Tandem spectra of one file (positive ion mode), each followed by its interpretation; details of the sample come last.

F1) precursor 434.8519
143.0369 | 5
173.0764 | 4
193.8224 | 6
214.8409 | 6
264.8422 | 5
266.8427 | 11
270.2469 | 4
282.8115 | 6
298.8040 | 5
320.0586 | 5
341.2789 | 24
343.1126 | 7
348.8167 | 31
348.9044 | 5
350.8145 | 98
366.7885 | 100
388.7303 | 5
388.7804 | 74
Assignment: Reads as inorganic or metal-containing ion. Observed at 54 s.

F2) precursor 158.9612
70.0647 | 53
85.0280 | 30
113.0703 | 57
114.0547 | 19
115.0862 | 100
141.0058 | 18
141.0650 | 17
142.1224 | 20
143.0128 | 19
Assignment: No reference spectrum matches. No formula scored well. Observed at 78 s.

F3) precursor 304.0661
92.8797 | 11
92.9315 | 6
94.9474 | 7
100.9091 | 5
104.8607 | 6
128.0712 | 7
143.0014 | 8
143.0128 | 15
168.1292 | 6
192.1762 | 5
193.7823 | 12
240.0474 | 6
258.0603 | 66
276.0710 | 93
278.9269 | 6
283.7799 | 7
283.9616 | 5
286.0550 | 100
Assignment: Ion formula probably C11H14NO9+. Observed at 79 s.
Peak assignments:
- 128.0712 C6H10NO2+
- 258.0603 C10H12NO7+ (CH2O2 lost)
- 276.0710 C10H14NO8+ (CO lost)
- 286.0550 C11H12NO8+ (H2O lost)

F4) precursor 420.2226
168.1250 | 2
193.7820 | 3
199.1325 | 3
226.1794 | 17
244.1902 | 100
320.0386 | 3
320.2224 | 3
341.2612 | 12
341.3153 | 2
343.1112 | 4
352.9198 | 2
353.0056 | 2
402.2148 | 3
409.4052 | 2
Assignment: Ion formula probably C19H34NO9+. Observed at 268 s.
Peak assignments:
- 226.1794 C13H24NO2+
- 244.1902 C13H26NO3+

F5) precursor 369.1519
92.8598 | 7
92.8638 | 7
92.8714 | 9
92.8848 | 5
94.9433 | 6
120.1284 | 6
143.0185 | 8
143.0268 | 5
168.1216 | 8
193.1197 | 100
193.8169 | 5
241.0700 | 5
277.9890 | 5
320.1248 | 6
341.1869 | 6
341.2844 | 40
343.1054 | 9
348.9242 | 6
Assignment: Ion formula probably C16H26NaO8+. Observed at 372 s.
Peak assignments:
- 193.1197 C10H18NaO2+
- 241.0700 C11H13O6+

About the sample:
Organism or sample type: Homo sapiens
Acquired on: LTQ Orbitrap
This injection: method: positive ionization, DDA, LTQ Orbitrap; treatment: bilberry (Vaccinium myrtillus) supplement; material: urine; time: 240 min
Project: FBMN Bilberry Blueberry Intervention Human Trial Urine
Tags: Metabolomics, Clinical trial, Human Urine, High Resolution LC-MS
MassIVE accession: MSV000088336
